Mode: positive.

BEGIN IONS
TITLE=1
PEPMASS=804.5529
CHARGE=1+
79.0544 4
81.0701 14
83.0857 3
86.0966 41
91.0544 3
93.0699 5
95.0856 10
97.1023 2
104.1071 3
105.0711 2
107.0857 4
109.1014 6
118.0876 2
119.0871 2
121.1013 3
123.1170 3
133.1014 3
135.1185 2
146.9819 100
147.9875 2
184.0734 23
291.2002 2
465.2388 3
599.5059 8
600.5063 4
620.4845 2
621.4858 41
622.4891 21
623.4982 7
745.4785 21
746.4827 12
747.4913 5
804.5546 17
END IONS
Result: Tentatively the lipid PC 36:4 (C44H80NO8P, [M+Na]+). Observed at 333 s.
Assigned peaks: 81.0701 = C6H9+ | 86.0966 = C5H12N+ | 93.0699 = C7H9+ | 95.0856 = C7H11+ | 109.1014 = C8H13+ | 146.9819 = C2H5NaO4P+ | 599.5059 = C39H67O4+ | 600.5063 = C33H72NNaO4P+ | 745.4785 = C41H71NaO8P+ loss of C3H9N | 746.4827 = C41H72NaO8P+• | 747.4913 = C41H73NaO8P+ loss of C3H7N | 804.5546 = C44H80NNaO8P+ precursor

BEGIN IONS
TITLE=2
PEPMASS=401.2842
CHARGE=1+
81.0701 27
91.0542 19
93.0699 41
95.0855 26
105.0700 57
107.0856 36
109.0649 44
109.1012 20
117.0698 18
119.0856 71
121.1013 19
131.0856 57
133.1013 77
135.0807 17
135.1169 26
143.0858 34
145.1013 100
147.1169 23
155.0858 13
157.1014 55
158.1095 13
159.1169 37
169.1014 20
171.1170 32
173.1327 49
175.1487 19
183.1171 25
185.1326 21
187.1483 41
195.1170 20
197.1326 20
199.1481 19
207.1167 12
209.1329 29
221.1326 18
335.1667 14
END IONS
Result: Formula candidates: C29H37O+, score 0.85. Under C29H37O+: peaks explained: 221.1326 C17H17+, 209.1329 C16H17+, 207.1167 C16H15+, 199.1481 C15H19+, 197.1326 C15H17+, 195.1170 C15H15+, 187.1483 C14H19+, 185.1326 C14H17+, 183.1171 C14H15+, 175.1487 C13H19+, 173.1327 C13H17+, 171.1170 C13H15+, 169.1014 C13H13+, 159.1169 C12H15+, 157.1014 C12H13+, 155.0858 C12H11+, 147.1169 C11H15+, 145.1013 C11H13+, 143.0858 C11H11+, 135.1169 C10H15+, 135.0807 C9H11O+, 133.1013 C10H13+, 131.0856 C10H11+, 121.1013 C9H13+, 119.0856 C9H11+, 117.0698 C9H9+, 109.1012 C8H13+, 109.0649 C7H9O+, 107.0856 C8H11+, 105.0700 C8H9+, 95.0855 C7H11+, 93.0699 C7H9+, 91.0542 C7H7+, 81.0701 C6H9+. Observed at 334 s.

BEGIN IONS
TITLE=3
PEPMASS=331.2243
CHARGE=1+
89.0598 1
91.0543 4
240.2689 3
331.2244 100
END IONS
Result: Tentatively the lipid FA 18:3;O methyl ester (C19H32O3, [M+Na]+). This ion alone may not settle the call. Observed at 334 s.
Assigned peaks: 91.0543 = C7H7+ | 331.2244 = C19H32NaO3+ precursor

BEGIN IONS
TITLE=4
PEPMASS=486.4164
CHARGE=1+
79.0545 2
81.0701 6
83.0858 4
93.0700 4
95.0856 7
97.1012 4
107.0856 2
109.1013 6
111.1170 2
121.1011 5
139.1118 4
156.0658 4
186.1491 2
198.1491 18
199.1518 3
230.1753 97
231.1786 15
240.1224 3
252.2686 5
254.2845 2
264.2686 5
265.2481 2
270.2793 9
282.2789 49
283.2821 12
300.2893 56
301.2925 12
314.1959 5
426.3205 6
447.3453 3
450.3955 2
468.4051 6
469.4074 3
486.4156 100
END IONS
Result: Tentatively the lipid Cer 28:1;O4 (C28H55NO5, [M+H]+). Observed at 335 s.
Assigned peaks: 81.0701 = C6H9+ | 83.0858 = C6H11+ | 93.0700 = C7H9+ | 95.0856 = C7H11+ | 97.1012 = C7H13+ | 109.1013 = C8H13+ | 121.1011 = C9H13+ | 198.1491 = C11H20NO2+ | 230.1753 = C12H24NO3+ | 252.2686 = C17H34N+ | 264.2686 = C18H34N+ | 270.2793 = C17H36NO+ | 282.2789 = C18H36NO+ | 300.2893 = C18H38NO2+ loss of C10H18O3 | 468.4051 = C28H54NO4+ loss of H2O | 486.4156 = C28H56NO5+ precursor

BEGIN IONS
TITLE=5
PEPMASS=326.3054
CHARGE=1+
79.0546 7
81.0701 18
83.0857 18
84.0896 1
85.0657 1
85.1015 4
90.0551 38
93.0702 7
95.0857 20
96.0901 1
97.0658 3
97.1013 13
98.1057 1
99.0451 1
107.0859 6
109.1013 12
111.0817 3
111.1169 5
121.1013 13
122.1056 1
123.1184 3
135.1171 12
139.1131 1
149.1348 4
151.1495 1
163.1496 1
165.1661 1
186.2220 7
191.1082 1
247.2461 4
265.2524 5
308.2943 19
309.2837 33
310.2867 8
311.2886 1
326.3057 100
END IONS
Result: Tentatively the lipid NAE 18:1 (C20H39NO2, [M+H]+). Observed at 335 s.
Assigned peaks: 79.0546 = C6H7+ | 81.0701 = C6H9+ | 83.0857 = C6H11+ | 85.1015 = C6H13+ | 90.0551 = C3H8NO2+ | 93.0702 = C7H9+ | 95.0857 = C7H11+ | 97.0658 = C6H9O+ | 97.1013 = C7H13+ | 107.0859 = C8H11+ | 109.1013 = C8H13+ | 111.1169 = C8H15+ | 121.1013 = C9H13+ | 135.1171 = C10H15+ loss of C10H25NO2 | 186.2220 = C12H28N+ loss of C8H12O2 | 265.2524 = C18H33O+ loss of C2H7NO | 308.2943 = C20H38NO+ loss of H2O | 326.3057 = C20H40NO2+ precursor

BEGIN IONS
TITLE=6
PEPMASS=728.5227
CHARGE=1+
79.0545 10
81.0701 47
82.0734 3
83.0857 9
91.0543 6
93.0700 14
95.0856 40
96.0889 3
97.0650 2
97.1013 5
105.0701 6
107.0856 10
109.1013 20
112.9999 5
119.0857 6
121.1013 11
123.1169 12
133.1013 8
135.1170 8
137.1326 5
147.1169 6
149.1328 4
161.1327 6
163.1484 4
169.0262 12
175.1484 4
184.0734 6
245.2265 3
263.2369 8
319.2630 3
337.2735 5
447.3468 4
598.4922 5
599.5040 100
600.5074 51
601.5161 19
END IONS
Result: Likely CCCCCC=CCC=CCCCCCCCC(=O)OCC(COP(=O)(O)OC)OC(=O)CCCCCCCC=CCC=CCCCCC or a close isomer (C40H71O8P, [M+NH4]+). Observed at 336 s.
Assigned peaks: 79.0545 = C6H7+ | 81.0701 = C6H9+ | 83.0857 = C6H11+ | 91.0543 = C7H7+ | 93.0700 = C7H9+ | 95.0856 = C7H11+ | 97.1013 = C7H13+ | 105.0701 = C8H9+ | 107.0856 = C8H11+ | 109.1013 = C8H13+ | 112.9999 = CH6O4P+ | 119.0857 = C9H11+ | 121.1013 = C9H13+ | 123.1169 = C9H15+ | 133.1013 = C10H13+ | 135.1170 = C10H15+ | 137.1326 = C10H17+ | 147.1169 = C11H15+ | 149.1328 = C11H17+ | 161.1327 = C12H17+ | 169.0262 = C4H10O5P+ | 175.1484 = C13H19+ | 184.0734 = C5H15NO4P+ | 263.2369 = C18H31O+ | 337.2735 = C21H37O3+ | 599.5040 = C39H67O4+ loss of CH8NO4P
Structure candidates for C40H71O8P [M+NH4]+, most likely first: CCCCCC=CCC=CCCCCCCCC(=O)OCC(COP(=O)(O)OC)OC(=O)CCCCCCCC=CCC=CCCCCC 0.72 | CCC=CCC=CCC=CCCCCCCCCCC(=O)OC(COC(=O)CCCCCCCC=CCCCCCC)COP(=O)(O)OC 0.03 | something else 0.25

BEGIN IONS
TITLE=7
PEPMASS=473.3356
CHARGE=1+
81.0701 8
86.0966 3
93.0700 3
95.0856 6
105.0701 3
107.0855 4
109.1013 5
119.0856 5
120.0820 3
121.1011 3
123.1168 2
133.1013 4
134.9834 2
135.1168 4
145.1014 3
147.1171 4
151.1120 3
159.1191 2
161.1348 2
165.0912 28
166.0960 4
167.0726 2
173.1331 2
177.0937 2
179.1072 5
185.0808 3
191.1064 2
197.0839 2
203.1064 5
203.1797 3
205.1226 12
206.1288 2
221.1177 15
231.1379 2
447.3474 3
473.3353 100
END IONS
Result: Ion C26H46N2NaO4+, likely [M+Na]+ of C26H46N2O4; structure open. Class: Carboxylic acids and derivatives. This ion alone may not settle the call. Observed at 336 s.
Assigned peaks: 81.0701 = C6H9+ | 86.0966 = C5H12N+ | 93.0700 = C7H9+ | 95.0856 = C7H11+ | 105.0701 = C8H9+ | 107.0855 = C8H11+ | 109.1013 = C8H13+ | 119.0856 = C9H11+ | 121.1011 = C9H13+ | 123.1168 = C9H15+ | 133.1013 = C10H13+ | 135.1168 = C10H15+ | 145.1014 = C11H13+ | 147.1171 = C11H15+ | 151.1120 = C10H15O+ | 165.0912 = C10H13O2+ | 173.1331 = C13H17+ | 179.1072 = C11H15O2+ | 185.0808 = C9H13O4+ | 191.1064 = C12H15O2+ | 203.1064 = C13H15O2+ | 203.1797 = C15H23+ | 205.1226 = C13H17O2+ | 221.1177 = C13H17O3+ | 231.1379 = C15H19O2+ | 473.3353 = C26H46N2NaO4+ precursor

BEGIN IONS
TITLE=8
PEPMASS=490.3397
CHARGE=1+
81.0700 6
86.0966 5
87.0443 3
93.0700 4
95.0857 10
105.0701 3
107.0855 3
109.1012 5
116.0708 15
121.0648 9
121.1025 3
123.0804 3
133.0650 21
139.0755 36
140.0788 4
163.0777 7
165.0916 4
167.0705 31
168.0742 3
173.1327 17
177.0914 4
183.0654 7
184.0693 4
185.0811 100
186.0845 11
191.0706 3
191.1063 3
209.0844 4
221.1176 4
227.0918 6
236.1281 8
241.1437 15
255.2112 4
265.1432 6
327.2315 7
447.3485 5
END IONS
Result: Ion C25H48NO8+, likely [M+NH4]+ of C25H44O8; structure open. Class: Carboxylic acids and derivatives. Observed at 337 s.
Assigned peaks: 81.0700 = C6H9+ | 95.0857 = C7H11+ | 109.1012 = C8H13+ | 121.0648 = C8H9O+ | 133.0650 = C9H9O+ | 139.0755 = C8H11O2+ | 167.0705 = C9H11O3+ | 173.1327 = C13H17+ | 177.0914 = C11H13O2+ | 183.0654 = C9H11O4+ | 185.0811 = C9H13O4+ | 227.0918 = C11H15O5+ | 236.1281 = C13H18NO3+ | 241.1437 = C13H21O4+ | 265.1432 = C15H21O4+ | 327.2315 = C22H31O2+ loss of C3H17NO6

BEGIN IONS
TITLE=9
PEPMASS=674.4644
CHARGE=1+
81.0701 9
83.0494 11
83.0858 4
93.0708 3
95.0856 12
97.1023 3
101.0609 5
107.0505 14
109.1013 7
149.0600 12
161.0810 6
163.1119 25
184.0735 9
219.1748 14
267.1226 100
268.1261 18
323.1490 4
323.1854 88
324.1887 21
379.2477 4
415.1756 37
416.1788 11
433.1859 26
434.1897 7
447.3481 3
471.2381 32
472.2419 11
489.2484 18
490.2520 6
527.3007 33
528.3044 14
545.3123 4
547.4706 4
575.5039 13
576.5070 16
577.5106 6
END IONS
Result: Likely CC(C)(C)c1cc(CCC(=O)OCC(CO)(CO)COC(=O)CCc2cc(C(C)(C)C)c(O)c(C(C)(C)C)c2)cc(C(C)(C)C)c1O (C39H60O8, [M+NH4]+). Class: Benzene and substituted derivatives. Observed at 337 s.
Assigned peaks: 81.0701 = C6H9+ | 83.0494 = C5H7O+ | 95.0856 = C7H11+ | 109.1013 = C8H13+ | 149.0600 = C9H9O2+ | 161.0810 = C7H13O4+ | 163.1119 = C11H15O+ | 219.1748 = C15H23O+ from *Cc1cc(C(C)(C)C)c(O)c(C(C)(C)C)c1 | 267.1226 = C14H19O5+ | 323.1490 = C17H23O6+ | 323.1854 = C18H27O5+ | 379.2477 = C22H35O5+ | 433.1859 = C23H29O8+ | 489.2484 = C27H37O8+ loss of C12H27N | 545.3123 = C31H45O8+ loss of C8H19N
Structure candidates for C39H60O8 [M+NH4]+, most likely first: CC(C)(C)c1cc(CCC(=O)OCC(CO)(CO)COC(=O)CCc2cc(C(C)(C)C)c(O)c(C(C)(C)C)c2)cc(C(C)(C)C)c1O 0.74 | something else 0.26

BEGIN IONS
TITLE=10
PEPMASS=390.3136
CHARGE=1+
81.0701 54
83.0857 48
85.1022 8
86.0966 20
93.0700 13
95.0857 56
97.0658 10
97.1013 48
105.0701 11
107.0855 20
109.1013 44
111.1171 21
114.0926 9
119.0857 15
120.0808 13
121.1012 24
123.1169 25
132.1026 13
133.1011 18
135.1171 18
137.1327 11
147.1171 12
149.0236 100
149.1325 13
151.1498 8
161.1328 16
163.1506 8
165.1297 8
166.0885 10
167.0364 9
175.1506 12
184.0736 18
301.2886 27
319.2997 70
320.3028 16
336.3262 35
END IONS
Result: Fragments with one fitting formula: 161.1328 C12H17+, 149.1325 C11H17+, 147.1171 C11H15+, 137.1327 C10H17+, 135.1171 C10H15+, 133.1011 C10H13+, 132.1026 C6H14NO2+, 123.1169 C9H15+, 121.1012 C9H13+, 120.0808 C8H10N+, 119.0857 C9H11+, 111.1171 C8H15+, 109.1013 C8H13+, 107.0855 C8H11+, 105.0701 C8H9+, 97.1013 C7H13+, 95.0857 C7H11+, 93.0700 C7H9+, 86.0966 C5H12N+, 83.0857 C6H11+, 81.0701 C6H9+. Observed at 338 s.

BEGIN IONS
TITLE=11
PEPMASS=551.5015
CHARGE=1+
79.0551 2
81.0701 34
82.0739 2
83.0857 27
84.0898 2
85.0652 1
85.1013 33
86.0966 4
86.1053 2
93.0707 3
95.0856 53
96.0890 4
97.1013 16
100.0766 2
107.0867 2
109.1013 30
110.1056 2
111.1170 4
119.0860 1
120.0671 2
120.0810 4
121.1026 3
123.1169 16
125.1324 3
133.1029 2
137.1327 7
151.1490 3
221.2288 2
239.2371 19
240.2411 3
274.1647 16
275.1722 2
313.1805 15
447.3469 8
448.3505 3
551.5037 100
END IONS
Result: Tentative composition C35H67O4+. Observed at 340 s.
Assigned peaks: 79.0551 = C6H7+ | 81.0701 = C6H9+ | 83.0857 = C6H11+ | 85.1013 = C6H13+ | 93.0707 = C7H9+ | 95.0856 = C7H11+ | 97.1013 = C7H13+ | 109.1013 = C8H13+ | 111.1170 = C8H15+ | 123.1169 = C9H15+ | 125.1324 = C9H17+ | 137.1327 = C10H17+ | 151.1490 = C11H19+ | 239.2371 = C16H31O+ | 551.5037 = C35H67O4+ precursor

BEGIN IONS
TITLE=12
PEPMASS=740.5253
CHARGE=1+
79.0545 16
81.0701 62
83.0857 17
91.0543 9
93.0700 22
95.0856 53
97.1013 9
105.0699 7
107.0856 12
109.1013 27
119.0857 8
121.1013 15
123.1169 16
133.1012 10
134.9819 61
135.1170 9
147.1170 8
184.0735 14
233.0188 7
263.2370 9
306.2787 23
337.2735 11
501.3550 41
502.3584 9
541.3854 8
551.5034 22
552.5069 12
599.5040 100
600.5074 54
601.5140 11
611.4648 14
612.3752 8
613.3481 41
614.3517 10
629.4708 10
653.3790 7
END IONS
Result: Ion formula C41H75NO8P+; adduct and structure open. Class: Glycerophospholipids. This scan alone may not settle the call. Observed at 340 s.
Assigned peaks: 79.0545 = C6H7+ | 81.0701 = C6H9+ | 83.0857 = C6H11+ | 91.0543 = C7H7+ | 93.0700 = C7H9+ | 95.0856 = C7H11+ | 97.1013 = C7H13+ | 105.0699 = C8H9+ | 107.0856 = C8H11+ | 109.1013 = C8H13+ | 119.0857 = C9H11+ | 121.1013 = C9H13+ | 123.1169 = C9H15+ | 133.1012 = C10H13+ | 135.1170 = C10H15+ | 147.1170 = C11H15+ | 184.0735 = C5H15NO4P+ | 263.2370 = C18H31O+ | 306.2787 = C20H36NO+ | 337.2735 = C21H37O3+ | 501.3550 = C24H54O8P+ | 541.3854 = C27H58O8P+ loss of C14H17N | 551.5034 = C35H67O4+ loss of C6H8NO4P | 599.5040 = C39H67O4+ loss of C2H8NO4P | 629.4708 = C39H66O4P+ loss of C2H9NO4

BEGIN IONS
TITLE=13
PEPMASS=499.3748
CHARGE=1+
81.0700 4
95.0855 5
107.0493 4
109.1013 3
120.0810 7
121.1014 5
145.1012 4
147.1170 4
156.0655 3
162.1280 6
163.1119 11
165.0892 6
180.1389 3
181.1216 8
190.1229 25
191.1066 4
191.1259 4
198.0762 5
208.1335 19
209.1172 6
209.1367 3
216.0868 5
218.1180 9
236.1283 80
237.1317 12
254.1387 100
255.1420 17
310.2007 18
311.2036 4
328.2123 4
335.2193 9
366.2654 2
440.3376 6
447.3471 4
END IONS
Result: Tentative composition C27H51N2O6+. Observed at 341 s.
Assigned peaks: 95.0855 = C7H11+ | 107.0493 = C7H7O+ | 120.0810 = C8H10N+ | 121.1014 = C9H13+ | 162.1280 = C11H16N+ | 163.1119 = C11H15O+ | 181.1216 = C11H17O2+ | 190.1229 = C12H16NO+ | 198.0762 = C9H12NO4+ | 208.1335 = C12H18NO2+ | 209.1172 = C12H17O3+ | 216.0868 = C9H14NO5+ | 218.1180 = C13H16NO2+ | 236.1283 = C13H18NO3+ | 254.1387 = C13H20NO4+ | 310.2007 = C17H28NO4+ loss of C10H23NO2 | 335.2193 = C15H31N2O6+ loss of C12H20 | 440.3376 = C25H46NO5+ loss of C2H5NO

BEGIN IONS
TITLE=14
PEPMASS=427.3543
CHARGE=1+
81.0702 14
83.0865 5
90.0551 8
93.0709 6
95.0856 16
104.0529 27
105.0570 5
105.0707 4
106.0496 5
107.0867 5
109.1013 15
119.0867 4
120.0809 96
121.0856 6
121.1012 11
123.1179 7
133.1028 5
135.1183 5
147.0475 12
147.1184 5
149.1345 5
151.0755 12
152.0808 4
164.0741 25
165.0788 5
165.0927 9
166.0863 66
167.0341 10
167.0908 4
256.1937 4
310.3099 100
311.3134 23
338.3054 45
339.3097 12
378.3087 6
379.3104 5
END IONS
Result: Tentative composition C24H47N2O4+. This scan alone may not settle the call. Observed at 342 s.
Assigned peaks: 81.0702 = C6H9+ | 83.0865 = C6H11+ | 90.0551 = C3H8NO2+ | 93.0709 = C7H9+ | 95.0856 = C7H11+ | 106.0496 = C3H8NO3+ | 109.1013 = C8H13+ | 120.0809 = C8H10N+ | 121.1012 = C9H13+ | 151.0755 = C9H11O2+ | 166.0863 = C9H12NO2+ | 167.0341 = C8H7O4+ | 310.3099 = C20H40NO+ loss of C4H7NO3 | 338.3054 = C21H40NO2+ loss of C3H7NO2

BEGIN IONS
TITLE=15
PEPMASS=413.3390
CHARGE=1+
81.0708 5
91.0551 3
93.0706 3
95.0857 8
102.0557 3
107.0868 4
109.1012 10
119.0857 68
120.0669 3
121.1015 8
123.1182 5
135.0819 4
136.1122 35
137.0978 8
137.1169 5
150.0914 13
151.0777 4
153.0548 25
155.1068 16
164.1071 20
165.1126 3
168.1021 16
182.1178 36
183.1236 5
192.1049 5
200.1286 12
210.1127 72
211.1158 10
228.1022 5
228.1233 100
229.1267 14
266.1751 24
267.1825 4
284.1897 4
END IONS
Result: Tentative composition C23H45N2O4+. Observed at 342 s.
Assigned peaks: 81.0708 = C6H9+ | 95.0857 = C7H11+ | 109.1012 = C8H13+ | 119.0857 = C9H11+ | 121.1015 = C9H13+ | 136.1122 = C9H14N+ | 150.0914 = C9H12NO+ | 153.0548 = C8H9O3+ | 155.1068 = C9H15O2+ | 164.1071 = C10H14NO+ | 168.1021 = C9H14NO2+ | 182.1178 = C10H16NO2+ | 200.1286 = C10H18NO3+ | 210.1127 = C11H16NO3+ | 228.1233 = C11H18NO4+ loss of C12H27N

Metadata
Organism: Zea mays
Instrument: Q-Exactive
Study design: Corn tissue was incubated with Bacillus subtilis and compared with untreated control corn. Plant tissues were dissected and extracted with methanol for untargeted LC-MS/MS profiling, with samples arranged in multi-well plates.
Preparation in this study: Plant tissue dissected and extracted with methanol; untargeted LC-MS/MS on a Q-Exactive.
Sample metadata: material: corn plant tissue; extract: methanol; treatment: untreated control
Title: Corn-Bacillus Interaction V
